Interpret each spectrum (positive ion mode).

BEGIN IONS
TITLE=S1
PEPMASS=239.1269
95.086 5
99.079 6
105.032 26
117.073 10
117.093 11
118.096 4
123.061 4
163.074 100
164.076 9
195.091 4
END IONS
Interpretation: Ion C13H19O4+, likely [M+H]+ of C13H18O4; structure open. Class: Benzene and substituted derivatives. A better scan would help confirm this. RT 4.1 min.
Chance of each structure for C13H18O4 [M+H]+: 1-(2-hydroxypropoxy)propan-2-yl benzoate, CC(O)COCC(C)OC(=O)c1ccccc1 (17%) | 1-(1-hydroxypropan-2-yloxy)propan-2-yl benzoate, CC(CO)OCC(C)OC(=O)c1ccccc1 (8%) | 2-(2-hydroxypropoxy)propyl benzoate, CC(O)COC(C)COC(=O)c1ccccc1 (8%) | 3-(3-hydroxypropoxy)propyl benzoate, O=C(OCCCOCCCO)c1ccccc1 (5%) | 2-(1-hydroxypropan-2-yloxy)propyl benzoate, CC(CO)OC(C)COC(=O)c1ccccc1 (4%) | not listed (58%)
Peak assignments: 95.086: C7H11+ | 99.079: C6H11O+ | 105.032: C7H5O+ | 163.074: C10H11O2+ (C3H8O2 lost)

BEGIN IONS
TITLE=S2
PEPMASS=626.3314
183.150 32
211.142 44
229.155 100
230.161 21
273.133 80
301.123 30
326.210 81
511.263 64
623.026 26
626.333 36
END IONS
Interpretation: Ion C31H44N7O7+, likely [M+H]+ of C31H43N7O7; structure open. A better scan would help confirm this. RT 4.2 min.
Peak assignments: 183.150: C10H19N2O+ | 229.155: C11H21N2O3+ | 626.333: C31H44N7O7+ (precursor)

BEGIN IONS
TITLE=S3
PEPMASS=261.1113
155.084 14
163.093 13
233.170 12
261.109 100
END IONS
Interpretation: Ion formula probably C15H17O4+. A better scan would help confirm this. RT 4.3 min.

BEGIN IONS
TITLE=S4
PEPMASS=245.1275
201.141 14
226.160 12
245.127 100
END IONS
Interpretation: Ion formula probably C14H17N2O2+. A better scan would help confirm this. RT 4.3 min.
Chance of each structure for C14H18N2O3 [M+H-H2O]+: Physovenine, CNC(=O)Oc1ccc2c(c1)C1(C)CCOC1N2C (27%) | not listed (73%)
Peak assignments: 201.141: C13H17N2+ (CO2 lost) | 245.127: C14H17N2O2+ (precursor)

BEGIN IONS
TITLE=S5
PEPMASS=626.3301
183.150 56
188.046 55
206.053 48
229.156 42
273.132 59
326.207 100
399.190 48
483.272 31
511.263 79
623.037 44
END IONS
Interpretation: Ion C31H44N7O7+, likely [M+H]+ of C31H43N7O7; structure open. A better scan would help confirm this. RT 4.4 min.
Peak assignments: 183.150: C10H19N2O+ | 188.046: C9H6N3O2+

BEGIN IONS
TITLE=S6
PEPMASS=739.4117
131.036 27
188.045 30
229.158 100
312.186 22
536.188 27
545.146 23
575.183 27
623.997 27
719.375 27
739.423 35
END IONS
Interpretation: Ion C37H55N8O8+, likely [M+H]+ of C37H54N8O8; structure open. A better scan would help confirm this. RT 4.8 min.
Peak assignments: 188.045: C9H6N3O2+ | 229.158: C16H21O+ | 312.186: C10H26N5O6+

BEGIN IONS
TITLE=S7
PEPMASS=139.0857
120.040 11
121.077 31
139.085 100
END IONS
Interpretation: Ion C7H11N2O+, likely [M+H]+ of C7H10N2O; structure open. A better scan would help confirm this. RT 5.1 min.
Chance of each structure for C7H10N2O [M+H]+: (5-cyclopropyl-1H-imidazol-2-yl)methanol, OCc1ncc(C2CC2)[nH]1 (10%) | 6-methyl-6,7-dihydro-5H-pyrrolo[1,2-a]imidazol-7-ol, CC1Cn2ccnc2C1O (5%) | (2-cyclopropyl-1H-imidazol-5-yl)methanol, OCc1cnc(C2CC2)[nH]1 (5%) | not listed (80%)
Peak assignments: 121.077: C7H9N2+ (H2O lost) | 139.085: C7H11N2O+ (precursor)

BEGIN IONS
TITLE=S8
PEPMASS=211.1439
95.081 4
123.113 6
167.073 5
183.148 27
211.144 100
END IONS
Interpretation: Ion C11H19N2O2+, likely [M+H]+ of C11H18N2O2; structure open. RT 5.3 min.
Chance of each structure for C11H18N2O2 [M+H]+: Cyclo(proline-leucine), CC(C)CC1NC(=O)C2CCCN2C1=O (30%) | not listed (70%)
Peak assignments: 183.148: C10H19N2O+ (CO lost) | 211.144: C11H19N2O2+ (precursor)

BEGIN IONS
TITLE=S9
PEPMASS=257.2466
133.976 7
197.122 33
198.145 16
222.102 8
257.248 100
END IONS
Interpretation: Ion formula probably C16H33O2+. RT 5.3 min.

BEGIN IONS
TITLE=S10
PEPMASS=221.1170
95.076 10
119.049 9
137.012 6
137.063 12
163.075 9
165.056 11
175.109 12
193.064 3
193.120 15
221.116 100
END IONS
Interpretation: Ion formula probably C13H17O3+. RT 5.7 min.
Chance of each structure for C13H16O3 [M+H]+: 2,2,7,8-tetramethyl-3,4-dihydrochromene-5,6-dione, CC1=C(C)C2=C(CCC(C)(C)O2)C(=O)C1=O (14%) | CC1(C)CCc2cc(CC(=O)O)ccc2O1 (4%) | 7-methoxy-2,2-dimethyl-3,4-dihydrochromene-6-carbaldehyde, COc1cc2c(cc1C=O)CCC(C)(C)O2 (3%) | not listed (79%)
Peak assignments: 119.049: C8H7O+ | 163.075: C10H11O2+ (C3H6O lost) | 165.056: C9H9O3+ (C4H8 lost) | 193.120: C12H17O2+ (CO lost) | 221.116: C13H17O3+ (precursor)

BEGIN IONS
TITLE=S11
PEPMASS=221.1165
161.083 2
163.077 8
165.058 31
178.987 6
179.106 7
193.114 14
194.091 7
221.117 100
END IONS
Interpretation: Ion formula probably C13H17O3+. A better scan would help confirm this. RT 5.7 min.

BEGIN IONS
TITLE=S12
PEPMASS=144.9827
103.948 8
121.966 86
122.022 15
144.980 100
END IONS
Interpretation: Probably not a sample metabolite as such: chromium adduct ion, CrC2H7NO3+. A better scan would help confirm this. RT 5.9 min.

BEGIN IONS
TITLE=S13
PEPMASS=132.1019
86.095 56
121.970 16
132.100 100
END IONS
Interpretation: Ion C6H14NO2+, likely [M+H]+ of C6H13NO2; structure open. A better scan would help confirm this. RT 5.9 min.
Chance of each structure for C6H13NO2 [M+H]+: Isoleucine, CCC(C)C(N)C(=O)O (27%) | Leucine, CC(C)CC(N)C(=O)O (5%) | not listed (68%)
Peak assignments: 86.095: C5H12N+ (CH2O2 lost) | 132.100: C6H14NO2+ (precursor)

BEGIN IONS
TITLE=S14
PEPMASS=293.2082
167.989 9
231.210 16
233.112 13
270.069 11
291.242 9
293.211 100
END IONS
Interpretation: Ion formula probably C18H29O3+. A better scan would help confirm this. RT 6.0 min.

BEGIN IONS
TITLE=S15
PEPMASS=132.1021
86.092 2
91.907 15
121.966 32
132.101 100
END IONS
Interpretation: Ion formula probably C6H14NO2+. RT 6.0 min.

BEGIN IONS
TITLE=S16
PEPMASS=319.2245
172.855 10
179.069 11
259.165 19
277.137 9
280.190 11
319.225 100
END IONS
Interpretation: Ion formula C18H32NaO3+; adduct and structure open. Another ion of the same compound would help confirm this. RT 6.3 min.

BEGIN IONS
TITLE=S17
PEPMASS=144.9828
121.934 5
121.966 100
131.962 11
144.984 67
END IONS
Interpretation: Ion formula probably C5H2N2NaS+. A better scan would help confirm this. Some main peaks are unassigned, so the spectrum may be mixed. RT 6.3 min.

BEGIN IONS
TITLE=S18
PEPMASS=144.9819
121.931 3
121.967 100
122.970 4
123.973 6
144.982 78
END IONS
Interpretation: Ion formula probably C5H2N2NaS+. A better scan would help confirm this. Some main peaks are unassigned, so the spectrum may be mixed. RT 6.3 min.

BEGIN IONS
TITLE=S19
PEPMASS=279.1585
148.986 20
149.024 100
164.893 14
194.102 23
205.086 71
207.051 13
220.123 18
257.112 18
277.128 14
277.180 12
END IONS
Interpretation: Tentatively Dibutyl phthalate, CCCCOC(=O)c1ccccc1C(=O)OCCCC or a related isomer (C16H22O4, [M+H]+). Class: Benzene and substituted derivatives. RT 6.3 min.
Chance of each structure for C16H22O4 [M+H]+: Dibutyl phthalate, CCCCOC(=O)c1ccccc1C(=O)OCCCC (39%) | Butyl isobutyl phthalate, CCCCOC(=O)c1ccccc1C(=O)OCC(C)C (11%) | Diisobutyl phthalate, CC(C)COC(=O)c1ccccc1C(=O)OCC(C)C (4%) | not listed (46%)
Peak assignments: 149.024: C8H5O3+ | 205.086: C12H13O3+ (C4H10O lost)

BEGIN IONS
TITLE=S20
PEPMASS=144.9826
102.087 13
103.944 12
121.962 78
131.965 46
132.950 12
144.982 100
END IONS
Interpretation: Probably not a sample metabolite as such: chromium adduct ion, CrC2H7NO3+. RT 6.3 min.

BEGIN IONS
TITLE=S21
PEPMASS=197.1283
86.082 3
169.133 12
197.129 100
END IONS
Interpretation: Ion C10H17N2O2+, likely [M+H]+ of C10H16N2O2; structure open. A better scan would help confirm this. RT 6.4 min.
Peak assignments: 169.133: C9H17N2O+ (CO lost) | 197.129: C10H17N2O2+ (precursor)

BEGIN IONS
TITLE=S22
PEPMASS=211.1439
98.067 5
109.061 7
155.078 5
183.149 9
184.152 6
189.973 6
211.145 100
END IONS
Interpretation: Ion C11H19N2O2+, likely [M+H]+ of C11H18N2O2; structure open. RT 6.4 min.

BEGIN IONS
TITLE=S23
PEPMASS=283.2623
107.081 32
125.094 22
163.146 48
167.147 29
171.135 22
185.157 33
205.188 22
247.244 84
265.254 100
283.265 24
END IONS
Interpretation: Ion formula C18H35O2+; adduct and structure open. Some main peaks are unassigned, so the spectrum may be mixed. RT 6.4 min.

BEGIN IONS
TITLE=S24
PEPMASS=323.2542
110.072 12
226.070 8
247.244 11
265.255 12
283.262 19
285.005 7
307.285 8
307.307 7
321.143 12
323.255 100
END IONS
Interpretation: Ion formula probably C20H35O3+. A better scan would help confirm this. RT 6.4 min.

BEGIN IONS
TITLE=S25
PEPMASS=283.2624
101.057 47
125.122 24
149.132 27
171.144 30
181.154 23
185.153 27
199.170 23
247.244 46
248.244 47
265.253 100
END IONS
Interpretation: Ion formula C18H35O2+; adduct and structure open. Some main peaks are unassigned, so the spectrum may be mixed. RT 6.4 min.

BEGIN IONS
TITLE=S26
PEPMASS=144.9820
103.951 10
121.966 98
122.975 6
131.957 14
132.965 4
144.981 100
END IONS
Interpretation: Ion formula probably C5H2N2NaS+. A better scan would help confirm this. Some main peaks are unassigned, so the spectrum may be mixed. RT 6.4 min.

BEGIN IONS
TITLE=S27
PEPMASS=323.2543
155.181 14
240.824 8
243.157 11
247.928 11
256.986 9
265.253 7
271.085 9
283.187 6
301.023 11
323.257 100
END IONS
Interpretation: Ion formula probably C20H35O3+. A better scan would help confirm this. RT 6.4 min.

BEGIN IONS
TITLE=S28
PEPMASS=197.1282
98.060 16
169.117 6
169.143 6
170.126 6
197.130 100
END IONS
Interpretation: Ion formula probably C10H17N2O2+. RT 6.4 min.

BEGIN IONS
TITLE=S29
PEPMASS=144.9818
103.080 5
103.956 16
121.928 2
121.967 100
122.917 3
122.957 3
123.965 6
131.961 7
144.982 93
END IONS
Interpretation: Reads as inorganic or metal-containing ion. RT 6.4 min.

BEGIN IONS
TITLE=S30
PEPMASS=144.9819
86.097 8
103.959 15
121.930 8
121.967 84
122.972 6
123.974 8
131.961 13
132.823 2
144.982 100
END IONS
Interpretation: Ion formula probably C5H2N2NaS+. A better scan would help confirm this. RT 6.5 min.

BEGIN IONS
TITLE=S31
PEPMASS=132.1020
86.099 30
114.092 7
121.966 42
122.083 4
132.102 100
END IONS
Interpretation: Ion C6H14NO2+, likely [M+H]+ of C6H13NO2; structure open. RT 6.5 min.

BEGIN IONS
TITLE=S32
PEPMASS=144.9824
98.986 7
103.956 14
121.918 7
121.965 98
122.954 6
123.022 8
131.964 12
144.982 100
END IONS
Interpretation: Ion formula probably C5H2N2NaS+. A better scan would help confirm this. Some main peaks are unassigned, so the spectrum may be mixed. RT 6.5 min.

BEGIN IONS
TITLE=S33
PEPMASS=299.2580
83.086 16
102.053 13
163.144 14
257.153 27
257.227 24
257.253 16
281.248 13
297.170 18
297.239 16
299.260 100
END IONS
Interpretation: Ion formula probably C18H35O3+. RT 6.5 min.

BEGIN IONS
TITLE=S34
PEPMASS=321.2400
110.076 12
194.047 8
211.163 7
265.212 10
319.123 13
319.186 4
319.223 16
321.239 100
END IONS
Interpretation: Ion formula probably C18H34NaO3+. Another ion of the same compound would help confirm this. RT 6.5 min.

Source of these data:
Organism or sample type: Staphylococcus epidermidis
Mass spectrometer: maXis
Study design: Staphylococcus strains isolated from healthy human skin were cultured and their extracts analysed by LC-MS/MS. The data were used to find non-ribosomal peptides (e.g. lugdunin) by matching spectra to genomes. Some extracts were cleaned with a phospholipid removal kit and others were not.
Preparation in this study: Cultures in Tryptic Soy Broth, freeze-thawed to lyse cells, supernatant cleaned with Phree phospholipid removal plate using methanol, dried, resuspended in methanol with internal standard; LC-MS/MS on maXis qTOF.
Medium: Tryptic Soy Broth
Extract: methanol
Material: bacterial culture supernatant extract
Setting: healthy human skin isolate
Dataset: Staphylococcus healthy skin isolates
